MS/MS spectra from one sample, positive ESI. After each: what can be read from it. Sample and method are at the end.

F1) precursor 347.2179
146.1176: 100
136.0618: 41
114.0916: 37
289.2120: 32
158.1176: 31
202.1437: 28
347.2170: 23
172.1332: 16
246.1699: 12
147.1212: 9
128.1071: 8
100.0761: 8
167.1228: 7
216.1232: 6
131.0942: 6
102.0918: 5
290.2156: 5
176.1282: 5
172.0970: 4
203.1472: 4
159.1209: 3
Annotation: Candidate ion formulas, none certain: C16H31N2O6+ (score 0.50, explains 85%). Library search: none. tR 22 s.

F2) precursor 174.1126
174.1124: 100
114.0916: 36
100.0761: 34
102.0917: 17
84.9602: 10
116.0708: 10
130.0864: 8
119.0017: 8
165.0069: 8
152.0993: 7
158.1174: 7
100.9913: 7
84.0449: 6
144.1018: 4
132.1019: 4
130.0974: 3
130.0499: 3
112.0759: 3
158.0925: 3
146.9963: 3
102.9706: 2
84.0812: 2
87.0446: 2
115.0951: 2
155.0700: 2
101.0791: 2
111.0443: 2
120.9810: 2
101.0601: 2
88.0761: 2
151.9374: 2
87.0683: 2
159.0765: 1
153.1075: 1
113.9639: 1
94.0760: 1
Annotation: Likely formula C8H15NO3 ([M+H]+, ion C8H16NO3+). Estimated probability 0.82. tR 23 s.
Annotated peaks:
  174.1124 C8H16NO3+ (precursor)
  144.1018 C7H14NO2+ (loss of CH2O)
  132.1019 C6H14NO2+ (loss of C2H2O)
  130.0864 C6H12NO2+ (loss of C2H4O)
  130.0499 C5H8NO3+ (loss of C3H8)
  116.0708 C5H10NO2+ (loss of C3H6O)
  114.0916 C6H12NO+ (loss of C2H4O2)
  112.0759 C6H10NO+ (loss of C2H6O2)
  111.0443 C6H7O2+ (loss of C2H9NO)
  102.0917 C5H12NO+ (loss of C3H4O2)
  101.0601 C5H9O2+ (loss of C3H7NO)
  100.0761 C5H10NO+ (loss of C3H6O2)
  88.0761 C4H10NO+ (loss of C4H6O2)
  87.0446 C4H7O2+ (loss of C4H9NO)
  84.0812 C5H10N+ (loss of C3H6O3)
  84.0449 C4H6NO+ (loss of C4H10O2)

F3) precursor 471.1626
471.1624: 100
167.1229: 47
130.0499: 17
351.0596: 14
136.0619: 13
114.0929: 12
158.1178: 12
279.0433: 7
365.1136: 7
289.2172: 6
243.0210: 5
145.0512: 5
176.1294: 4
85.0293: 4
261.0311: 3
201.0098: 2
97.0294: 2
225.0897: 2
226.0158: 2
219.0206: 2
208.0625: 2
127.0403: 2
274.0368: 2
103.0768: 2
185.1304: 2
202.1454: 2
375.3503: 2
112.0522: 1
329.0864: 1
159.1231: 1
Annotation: Low-mass fragments fit 130.0499 C5H8NO3+, 85.0293 C4H5O2+. No confident formula. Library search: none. tR 25 s.

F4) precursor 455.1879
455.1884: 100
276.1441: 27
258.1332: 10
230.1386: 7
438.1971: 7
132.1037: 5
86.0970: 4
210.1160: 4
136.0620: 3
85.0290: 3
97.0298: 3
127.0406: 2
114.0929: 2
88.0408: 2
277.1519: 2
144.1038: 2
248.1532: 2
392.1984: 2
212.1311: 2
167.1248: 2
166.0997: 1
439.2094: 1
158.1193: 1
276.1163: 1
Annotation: Low-mass fragments fit 97.0298 C5H5O2+, 86.0970 C5H12N+, 85.0290 C4H5O2+. No confident formula. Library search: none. tR 26 s.

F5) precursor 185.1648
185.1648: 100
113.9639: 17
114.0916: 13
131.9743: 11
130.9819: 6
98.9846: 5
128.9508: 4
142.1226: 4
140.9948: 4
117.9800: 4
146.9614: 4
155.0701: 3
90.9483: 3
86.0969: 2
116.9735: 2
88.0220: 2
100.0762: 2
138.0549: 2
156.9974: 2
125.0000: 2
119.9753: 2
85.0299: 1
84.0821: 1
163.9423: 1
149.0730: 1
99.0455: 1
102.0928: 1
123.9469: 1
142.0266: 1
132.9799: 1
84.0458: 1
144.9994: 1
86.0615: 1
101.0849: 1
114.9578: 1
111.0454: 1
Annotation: Tentative composition C10H21N2O+. tR 26 s.

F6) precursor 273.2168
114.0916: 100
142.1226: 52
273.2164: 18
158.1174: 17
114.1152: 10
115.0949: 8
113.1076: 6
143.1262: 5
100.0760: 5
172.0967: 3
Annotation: Candidate ion formulas, none certain: C14H29N2O3+ (score 0.62, explains 82%). The first would be C14H28N2O3 as [M+H]+. If C14H29N2O3+: main product ions: 158.1174 C8H16NO2+, 142.1226 C8H16NO+, 114.0916 C6H12NO+, 113.1076 C6H13N2+, 100.0760 C5H10NO+. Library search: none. tR 27 s.

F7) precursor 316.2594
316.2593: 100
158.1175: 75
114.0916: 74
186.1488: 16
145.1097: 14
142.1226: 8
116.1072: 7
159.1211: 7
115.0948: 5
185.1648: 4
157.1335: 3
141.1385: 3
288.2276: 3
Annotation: Candidate ion formulas, none certain: C16H34N3O3+ (score 0.29, explains 87%). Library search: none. tR 27 s.

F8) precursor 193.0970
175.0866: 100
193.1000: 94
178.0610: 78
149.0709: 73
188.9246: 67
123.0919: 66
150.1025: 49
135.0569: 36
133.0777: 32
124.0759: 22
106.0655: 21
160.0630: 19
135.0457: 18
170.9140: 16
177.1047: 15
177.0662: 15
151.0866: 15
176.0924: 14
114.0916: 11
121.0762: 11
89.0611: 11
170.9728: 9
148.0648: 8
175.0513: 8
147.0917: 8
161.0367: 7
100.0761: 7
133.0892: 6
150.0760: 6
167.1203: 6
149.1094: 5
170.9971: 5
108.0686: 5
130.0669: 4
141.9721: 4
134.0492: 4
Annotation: Neutral losses: H2O to 175.0866, C2H2O to 151.0866. Low-mass fragments fit 147.0917 C9H11N2+, 123.0919 C7H11N2+, 121.0762 C7H9N2+, 106.0655 C7H8N+, 89.0611 C4H9O2+. No confident formula. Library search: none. tR 28 s.

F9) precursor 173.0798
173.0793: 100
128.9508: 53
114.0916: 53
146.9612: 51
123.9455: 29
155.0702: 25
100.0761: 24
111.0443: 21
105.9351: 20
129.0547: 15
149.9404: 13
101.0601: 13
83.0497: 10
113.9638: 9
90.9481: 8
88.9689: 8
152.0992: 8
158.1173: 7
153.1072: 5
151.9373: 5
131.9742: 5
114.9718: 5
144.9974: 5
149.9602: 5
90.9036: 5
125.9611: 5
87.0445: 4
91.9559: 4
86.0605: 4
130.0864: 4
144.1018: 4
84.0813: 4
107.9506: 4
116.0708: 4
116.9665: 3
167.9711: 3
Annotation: Low-mass fragments fit 116.0708 C5H10NO2+, 87.0445 C4H7O2+. No confident formula. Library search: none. tR 28 s.

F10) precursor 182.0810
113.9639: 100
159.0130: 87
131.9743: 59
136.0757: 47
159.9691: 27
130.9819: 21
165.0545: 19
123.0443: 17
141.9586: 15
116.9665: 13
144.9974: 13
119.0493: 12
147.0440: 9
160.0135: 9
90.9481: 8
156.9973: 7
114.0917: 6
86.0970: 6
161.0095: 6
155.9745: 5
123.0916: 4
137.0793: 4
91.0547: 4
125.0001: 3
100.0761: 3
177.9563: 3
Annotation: The ion is C9H12NO3+. Some main peaks are unassigned, so the spectrum may be mixed. tR 29 s.

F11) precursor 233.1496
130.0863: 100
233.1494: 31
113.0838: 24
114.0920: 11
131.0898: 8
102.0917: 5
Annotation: Likely formula C10H20N2O4 ([M+H]+, ion C10H21N2O4+). Estimated probability 0.88. tR 29 s.
Annotated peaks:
  233.1494 C10H21N2O4+ (precursor)
  130.0863 C6H12NO2+
  114.0920 C6H12NO+
  102.0917 C5H12NO+
Chance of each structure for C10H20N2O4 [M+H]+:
  [O-][N+]1(CC[N+]2([O-])CCOCC2)CCOCC1 (in silico) (12%)
  something else (88%)

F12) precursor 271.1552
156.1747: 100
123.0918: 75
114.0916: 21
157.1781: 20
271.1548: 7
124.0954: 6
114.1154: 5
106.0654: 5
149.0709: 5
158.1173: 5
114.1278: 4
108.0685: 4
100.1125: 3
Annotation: Tentative composition C15H19N4O+. Some main peaks are unassigned, so the spectrum may be mixed. tR 30 s.

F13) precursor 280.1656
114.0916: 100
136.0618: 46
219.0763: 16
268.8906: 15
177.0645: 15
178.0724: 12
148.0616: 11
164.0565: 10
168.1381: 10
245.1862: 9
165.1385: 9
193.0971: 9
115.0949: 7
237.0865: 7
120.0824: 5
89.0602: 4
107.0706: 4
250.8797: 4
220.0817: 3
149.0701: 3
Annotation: The ion is C14H22N3O3+. This scan alone may not settle the call. tR 30 s.

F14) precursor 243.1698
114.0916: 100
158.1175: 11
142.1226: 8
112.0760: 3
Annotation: Likely formula C12H22N2O3 ([M+H]+, ion C12H23N2O3+). Estimated probability 0.72. tR 31 s.
Annotated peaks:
  158.1175 C8H16NO2+ (loss of C4H7NO)
  142.1226 C8H16NO+
  114.0916 C6H12NO+
Chance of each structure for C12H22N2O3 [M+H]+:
  CC(=O)CCCC(=O)NCCCCNC(C)=O (in silico) (14%)
  N-(5-acetamidopentyl)-4-oxopentanamide, CC(=O)CCC(=O)NCCCCCNC(C)=O (3%)
  something else (83%)

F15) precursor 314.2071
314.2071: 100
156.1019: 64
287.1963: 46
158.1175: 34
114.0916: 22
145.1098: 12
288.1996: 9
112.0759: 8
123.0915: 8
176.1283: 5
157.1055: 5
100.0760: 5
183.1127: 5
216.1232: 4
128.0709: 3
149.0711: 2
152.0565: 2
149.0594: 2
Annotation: Neutral losses: HCN to 287.1963. Low-mass fragments fit 123.0915 C7H11N2+. Candidate ion formulas, none certain: C15H28N3O4+ (score 0.25, explains 88%). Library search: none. tR 35 s.

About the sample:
Species: Homo sapiens
Acquired on: Q Exactive
Study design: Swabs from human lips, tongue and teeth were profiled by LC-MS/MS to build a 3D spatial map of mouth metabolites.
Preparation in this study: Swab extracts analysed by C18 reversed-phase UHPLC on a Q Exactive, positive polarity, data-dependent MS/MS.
Method: C18 RP-UHPLC, Q Exactive, positive mode
Material: mouth swab
Dataset: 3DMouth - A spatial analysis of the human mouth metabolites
Tags: Human, Swab, Mouth, Teeth
